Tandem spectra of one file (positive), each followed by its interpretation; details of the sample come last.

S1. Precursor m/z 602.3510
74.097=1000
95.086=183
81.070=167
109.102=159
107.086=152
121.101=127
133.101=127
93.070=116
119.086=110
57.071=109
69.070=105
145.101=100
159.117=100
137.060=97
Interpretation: Fragments with one fitting formula: 137.060 C8H9O2+, 119.086 C9H11+, 109.102 C8H13+, 107.086 C8H11+, 95.086 C7H11+, 93.070 C7H9+. Formula: undetermined. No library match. RT 9.2 min.

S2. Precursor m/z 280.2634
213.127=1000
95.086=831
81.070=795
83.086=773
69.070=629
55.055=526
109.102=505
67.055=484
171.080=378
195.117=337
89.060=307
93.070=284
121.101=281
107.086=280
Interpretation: The ion is C18H34NO+. Class: Fatty Acyls. A better scan would help confirm this. RT 9.9 min.
Peak formulas, by exact mass: 55.055: C4H7+ | 67.055: C5H7+ | 69.070: C5H9+ | 81.070: C6H9+ loss of C12H25NO | 83.086: C6H11+ loss of C12H23NO | 93.070: C7H9+ loss of C11H25NO | 95.086: C7H11+ loss of C11H23NO | 107.086: C8H11+ loss of C10H23NO | 109.102: C8H13+ loss of C10H21NO

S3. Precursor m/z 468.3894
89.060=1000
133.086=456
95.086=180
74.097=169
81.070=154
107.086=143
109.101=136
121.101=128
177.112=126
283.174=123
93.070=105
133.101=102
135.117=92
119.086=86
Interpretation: Ion C24H54NO7+, likely [M+NH4]+ of C24H50O7; structure open. Class: Organooxygen compounds. A better scan would help confirm this. RT 9.6 min.
Peak formulas, by exact mass: 81.070: C6H9+ | 93.070: C7H9+ | 95.086: C7H11+ | 107.086: C8H11+ | 109.101: C8H13+ | 119.086: C9H11+
Candidates for C24H50O7 [M+NH4]+, with the chance of each: Hexaethylene glycol monododecyl ether, CCCCCCCCCCCCOCCOCCOCCOCCOCCOCCO: 0.30 | CCCCCCCCCCC(C)OCCOCCOCCOCCOCCOCCO (in silico): 0.04 | none of these: 0.66

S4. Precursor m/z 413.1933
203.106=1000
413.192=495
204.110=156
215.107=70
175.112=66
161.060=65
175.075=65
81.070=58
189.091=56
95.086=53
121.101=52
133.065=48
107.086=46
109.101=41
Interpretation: Ion C22H30NaO6+, likely [M+Na]+ of C22H30O6; structure open. RT 9.2 min.
Peak formulas, by exact mass: 81.070: C6H9+ | 95.086: C7H11+ | 107.086: C8H11+ | 109.101: C8H13+ | 133.065: C9H9O+ | 161.060: C10H9O2+ | 175.075: C11H11O2+ | 175.112: C12H15O+ | 189.091: C12H13O2+ | 203.106: C13H15O2+ | 215.107: C14H15O2+ loss of C8H15NaO4 | 413.192: C22H30NaO6+ (precursor)

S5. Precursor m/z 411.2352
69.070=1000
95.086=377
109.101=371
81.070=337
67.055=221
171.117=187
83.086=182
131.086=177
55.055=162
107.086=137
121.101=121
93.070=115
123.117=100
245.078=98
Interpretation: Fragments with one fitting formula: 123.117 C9H15+, 109.101 C8H13+, 107.086 C8H11+, 95.086 C7H11+, 93.070 C7H9+, 83.086 C6H11+, 81.070 C6H9+. Formula: undetermined. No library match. RT 9.6 min.

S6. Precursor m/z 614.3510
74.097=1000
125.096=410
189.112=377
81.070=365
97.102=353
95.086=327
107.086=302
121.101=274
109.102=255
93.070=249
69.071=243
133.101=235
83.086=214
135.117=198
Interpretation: Fragments with one fitting formula: 125.096 C8H13O+, 109.102 C8H13+, 107.086 C8H11+, 97.102 C7H13+, 95.086 C7H11+, 93.070 C7H9+, 83.086 C6H11+, 81.070 C6H9+. Formula: undetermined. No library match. RT 9.6 min.

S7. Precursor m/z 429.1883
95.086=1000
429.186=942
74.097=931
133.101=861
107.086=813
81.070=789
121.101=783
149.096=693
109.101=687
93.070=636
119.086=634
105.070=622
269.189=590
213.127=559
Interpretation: Ion C22H30NaO7+, likely [M+Na]+ of C22H30O7; structure open. A better scan would help confirm this. RT 9.2 min.
Peak formulas, by exact mass: 81.070: C6H9+ | 93.070: C7H9+ | 95.086: C7H11+ | 105.070: C8H9+ | 107.086: C8H11+ | 109.101: C8H13+ | 119.086: C9H11+ | 213.127: C15H17O+ | 269.189: C19H25O+ loss of C3H5NaO6 | 429.186: C22H30NaO7+ (precursor)

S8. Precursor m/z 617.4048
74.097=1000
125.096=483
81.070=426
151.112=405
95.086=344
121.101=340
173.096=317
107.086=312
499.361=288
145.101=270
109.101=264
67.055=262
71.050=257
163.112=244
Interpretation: Tentative composition C36H57O8+. RT 9.2 min.
Peak formulas, by exact mass: 67.055: C5H7+ | 71.050: C4H7O+ | 81.070: C6H9+ | 95.086: C7H11+ | 107.086: C8H11+ | 109.101: C8H13+ | 125.096: C8H13O+ | 151.112: C10H15O+ | 163.112: C11H15O+ | 173.096: C12H13O+

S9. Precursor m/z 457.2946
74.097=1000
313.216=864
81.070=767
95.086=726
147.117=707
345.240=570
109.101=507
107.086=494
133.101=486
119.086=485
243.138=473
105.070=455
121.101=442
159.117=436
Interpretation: Fragments with one fitting formula: 119.086 C9H11+, 109.101 C8H13+, 107.086 C8H11+, 105.070 C8H9+, 95.086 C7H11+, 81.070 C6H9+. Formula: undetermined. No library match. RT 9.8 min.

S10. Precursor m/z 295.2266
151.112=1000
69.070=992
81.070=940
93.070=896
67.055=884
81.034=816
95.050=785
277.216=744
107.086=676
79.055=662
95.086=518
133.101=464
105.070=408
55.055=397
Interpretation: A weak lead: FA 18:3;O, C18H30O3, [M+H]+. RT 9.4 min.
Peak formulas, by exact mass: 55.055: C4H7+ | 67.055: C5H7+ | 69.070: C5H9+ | 79.055: C6H7+ | 81.034: C5H5O+ | 81.070: C6H9+ | 93.070: C7H9+ | 95.050: C6H7O+ | 95.086: C7H11+ | 105.070: C8H9+ loss of C10H22O3 | 107.086: C8H11+ loss of C10H20O3 | 151.112: C10H15O+ loss of C8H16O2 | 277.216: C18H29O2+ loss of H2O

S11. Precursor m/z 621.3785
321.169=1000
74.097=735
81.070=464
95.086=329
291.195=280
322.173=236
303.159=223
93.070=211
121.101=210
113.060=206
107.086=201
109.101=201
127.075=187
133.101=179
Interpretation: Fragments with one fitting formula: 127.075 C7H11O2+, 113.060 C6H9O2+, 109.101 C8H13+, 107.086 C8H11+, 95.086 C7H11+, 93.070 C7H9+, 81.070 C6H9+. Formula: undetermined. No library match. RT 9.8 min.

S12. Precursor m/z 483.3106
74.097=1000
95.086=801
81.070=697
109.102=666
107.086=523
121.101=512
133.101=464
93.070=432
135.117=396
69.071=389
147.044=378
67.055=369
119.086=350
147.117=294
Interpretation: Tentative composition C30H43O5+. Another ion of the same compound would help confirm this. RT 9.5 min.
Peak formulas, by exact mass: 67.055: C5H7+ | 69.071: C5H9+ | 81.070: C6H9+ | 93.070: C7H9+ | 95.086: C7H11+ | 107.086: C8H11+ | 109.102: C8H13+ | 119.086: C9H11+ | 147.044: C9H7O2+

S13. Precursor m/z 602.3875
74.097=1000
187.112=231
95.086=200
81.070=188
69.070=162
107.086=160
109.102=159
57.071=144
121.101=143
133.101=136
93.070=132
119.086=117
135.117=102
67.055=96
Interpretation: Fragments with one fitting formula: 119.086 C9H11+, 109.102 C8H13+, 107.086 C8H11+, 95.086 C7H11+, 93.070 C7H9+, 81.070 C6H9+. Formula: undetermined. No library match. RT 9.7 min.

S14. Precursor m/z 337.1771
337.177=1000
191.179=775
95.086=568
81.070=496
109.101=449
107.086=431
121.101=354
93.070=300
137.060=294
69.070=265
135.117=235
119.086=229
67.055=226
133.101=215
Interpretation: Ion C20H26NaO3+, likely [M+Na]+ of C20H26O3; structure open. RT 9.2 min.
Peak formulas, by exact mass: 67.055: C5H7+ | 69.070: C5H9+ | 81.070: C6H9+ | 93.070: C7H9+ | 95.086: C7H11+ | 107.086: C8H11+ | 109.101: C8H13+ | 119.086: C9H11+ | 137.060: C8H9O2+ | 191.179: C14H23+ loss of C6H3NaO3 | 337.177: C20H26NaO3+ (precursor)
Candidates for C20H26O3 [M+Na]+, with the chance of each: 4-Oxoretinoic acid, CC(C=CC1=C(C)C(=O)CCC1(C)C)=CC=CC(C)=CC(=O)O: 0.10 | none of these: 0.90

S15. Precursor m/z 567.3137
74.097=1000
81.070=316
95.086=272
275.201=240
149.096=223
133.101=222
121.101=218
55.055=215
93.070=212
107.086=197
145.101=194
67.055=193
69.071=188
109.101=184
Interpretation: Fragments with one fitting formula: 109.101 C8H13+, 107.086 C8H11+, 95.086 C7H11+, 93.070 C7H9+, 81.070 C6H9+. Formula: undetermined. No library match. RT 9.2 min.

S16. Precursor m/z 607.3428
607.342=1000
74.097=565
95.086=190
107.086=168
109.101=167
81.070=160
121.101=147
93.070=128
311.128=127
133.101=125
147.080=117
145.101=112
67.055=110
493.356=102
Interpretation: Fragments with one fitting formula: 109.101 C8H13+, 107.086 C8H11+, 95.086 C7H11+, 93.070 C7H9+, 81.070 C6H9+. Formula: undetermined. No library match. RT 9.7 min.

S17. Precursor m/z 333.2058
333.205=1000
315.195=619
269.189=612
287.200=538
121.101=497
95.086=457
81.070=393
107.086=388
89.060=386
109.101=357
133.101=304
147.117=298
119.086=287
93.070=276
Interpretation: Ion C20H29O4+, likely [M+H]+ of C20H28O4; structure open. Class: Prenol lipids. RT 9.9 min.
Peak formulas, by exact mass: 81.070: C6H9+ | 93.070: C7H9+ | 95.086: C7H11+ | 107.086: C8H11+ | 109.101: C8H13+ | 119.086: C9H11+ | 269.189: C19H25O+ loss of CH2O2 + H2O | 315.195: C20H27O3+ loss of H2O | 333.205: C20H29O4+ (precursor)

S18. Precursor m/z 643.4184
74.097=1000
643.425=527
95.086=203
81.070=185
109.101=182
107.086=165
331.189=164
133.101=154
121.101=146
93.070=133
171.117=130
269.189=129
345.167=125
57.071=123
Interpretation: Fragments with one fitting formula: 109.101 C8H13+, 107.086 C8H11+, 95.086 C7H11+, 93.070 C7H9+, 81.070 C6H9+. Formula: undetermined. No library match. RT 9.9 min.

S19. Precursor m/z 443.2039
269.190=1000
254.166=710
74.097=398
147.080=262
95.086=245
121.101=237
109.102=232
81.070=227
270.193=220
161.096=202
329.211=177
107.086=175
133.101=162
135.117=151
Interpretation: Fragments with one fitting formula: 109.102 C8H13+, 107.086 C8H11+, 95.086 C7H11+, 81.070 C6H9+. Formula: undetermined. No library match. RT 9.6 min.

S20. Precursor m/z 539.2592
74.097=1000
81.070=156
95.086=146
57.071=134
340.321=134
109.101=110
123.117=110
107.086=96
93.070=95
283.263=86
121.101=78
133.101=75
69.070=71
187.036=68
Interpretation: Fragments with one fitting formula: 123.117 C9H15+, 109.101 C8H13+, 107.086 C8H11+, 95.086 C7H11+, 93.070 C7H9+. Formula: undetermined. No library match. RT 9.9 min.

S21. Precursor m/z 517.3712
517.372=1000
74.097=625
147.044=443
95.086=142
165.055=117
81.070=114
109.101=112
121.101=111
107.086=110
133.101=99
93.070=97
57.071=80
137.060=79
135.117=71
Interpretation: Ion C26H54NaO8+, likely [M+Na]+ of C26H54O8; structure open. Class: Organooxygen compounds. Another ion of the same compound would help confirm this. RT 9.5 min.
Peak formulas, by exact mass: 57.071: C4H9+ | 81.070: C6H9+ | 93.070: C7H9+ | 95.086: C7H11+ | 107.086: C8H11+ | 109.101: C8H13+ | 137.060: C8H9O2+ | 147.044: C9H7O2+ | 165.055: C9H9O3+ | 517.372: C26H54NaO8+ (precursor)

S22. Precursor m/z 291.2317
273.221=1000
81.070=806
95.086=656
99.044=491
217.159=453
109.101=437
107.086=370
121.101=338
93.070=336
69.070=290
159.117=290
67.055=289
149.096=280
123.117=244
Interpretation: Ion C19H31O2+, likely [M+H]+ of C19H30O2; structure open. RT 10.0 min.
Peak formulas, by exact mass: 67.055: C5H7+ | 69.070: C5H9+ | 81.070: C6H9+ | 93.070: C7H9+ loss of C12H22O2 | 95.086: C7H11+ loss of C12H20O2 | 99.044: C5H7O2+ loss of C14H24 | 107.086: C8H11+ loss of C11H20O2 | 109.101: C8H13+ loss of C11H18O2 | 123.117: C9H15+ loss of C10H16O2 | 217.159: C15H21O+ loss of C4H10O

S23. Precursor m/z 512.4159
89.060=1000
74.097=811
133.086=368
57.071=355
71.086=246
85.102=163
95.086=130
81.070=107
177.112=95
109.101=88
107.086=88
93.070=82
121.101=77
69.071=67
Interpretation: Tentative composition C26H58NO8+. Class: Organooxygen compounds. RT 9.6 min.
Peak formulas, by exact mass: 57.071: C4H9+ | 69.071: C5H9+ | 71.086: C5H11+ | 81.070: C6H9+ | 85.102: C6H13+ | 89.060: C4H9O2+ | 93.070: C7H9+ | 95.086: C7H11+ | 107.086: C8H11+ | 109.101: C8H13+ | 177.112: C8H17O4+

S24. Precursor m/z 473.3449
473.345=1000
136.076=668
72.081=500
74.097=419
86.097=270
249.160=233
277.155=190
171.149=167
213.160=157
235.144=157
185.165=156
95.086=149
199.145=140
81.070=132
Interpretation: Fragments with one fitting formula: 171.149 C9H19N2O+, 136.076 C8H10NO+, 95.086 C7H11+, 86.097 C5H12N+, 81.070 C6H9+. Often a marker: 136.076 (tyrosine immonium), 86.097 (leucine or isoleucine immonium); isomers are possible. Formula: undetermined. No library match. RT 9.7 min.

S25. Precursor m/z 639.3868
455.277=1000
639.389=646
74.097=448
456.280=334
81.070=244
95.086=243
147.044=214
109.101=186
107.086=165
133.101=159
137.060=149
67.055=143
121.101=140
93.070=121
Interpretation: Tentative composition C36H56NaO8+. RT 9.2 min.
Peak formulas, by exact mass: 67.055: C5H7+ | 81.070: C6H9+ | 93.070: C7H9+ | 95.086: C7H11+ | 107.086: C8H11+ | 109.101: C8H13+ | 137.060: C8H9O2+ | 147.044: C9H7O2+ | 455.277: C26H40NaO5+ loss of C10H16O3 | 639.389: C36H56NaO8+ (precursor)

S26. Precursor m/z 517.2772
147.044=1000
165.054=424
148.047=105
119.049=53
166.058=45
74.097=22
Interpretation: Tentative composition C27H42NaO8+. Another ion of the same compound would help confirm this. RT 9.8 min.
Peak formulas, by exact mass: 119.049: C8H7O+ | 147.044: C9H7O2+ | 165.054: C9H9O3+

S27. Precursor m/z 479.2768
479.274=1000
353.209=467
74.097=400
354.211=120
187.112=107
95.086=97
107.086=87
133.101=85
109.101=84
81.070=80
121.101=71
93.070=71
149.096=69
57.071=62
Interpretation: Fragments with one fitting formula: 109.101 C8H13+, 107.086 C8H11+, 95.086 C7H11+, 93.070 C7H9+, 81.070 C6H9+. Formula: undetermined. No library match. RT 9.7 min.

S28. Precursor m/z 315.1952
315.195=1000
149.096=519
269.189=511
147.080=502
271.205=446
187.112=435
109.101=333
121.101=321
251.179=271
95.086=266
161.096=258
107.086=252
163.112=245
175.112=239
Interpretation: Ion C20H27O3+, likely [M+H]+ of C20H26O3; structure open. Class: Prenol lipids. RT 9.3 min.
Peak formulas, by exact mass: 95.086: C7H11+ | 107.086: C8H11+ | 109.101: C8H13+ | 161.096: C11H13O+ loss of C9H14O2 | 163.112: C11H15O+ loss of C9H12O2 | 175.112: C12H15O+ loss of C8H12O2 | 187.112: C13H15O+ loss of C7H12O2 | 251.179: C19H23+ loss of CH2O2 + H2O | 269.189: C19H25O+ loss of CH2O2 | 315.195: C20H27O3+ (precursor)

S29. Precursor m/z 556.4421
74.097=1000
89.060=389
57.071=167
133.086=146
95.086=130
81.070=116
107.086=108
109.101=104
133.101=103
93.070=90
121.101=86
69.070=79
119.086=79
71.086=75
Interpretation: Tentative composition C28H62NO9+. RT 9.6 min.
Peak formulas, by exact mass: 57.071: C4H9+ | 69.070: C5H9+ | 71.086: C5H11+ | 81.070: C6H9+ | 89.060: C4H9O2+ | 93.070: C7H9+ | 95.086: C7H11+ | 107.086: C8H11+ | 109.101: C8H13+ | 119.086: C9H11+

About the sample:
Source given for the study: environmental samples
MS platform: Q Exactive HF
Preparation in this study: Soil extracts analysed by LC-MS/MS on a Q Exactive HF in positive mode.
Material: forest soil
Setting: forest
Method: positive mode LC-MS/MS, Q Exactive HF
Project: Tuebingen Forest Soil Meta-Metabolome
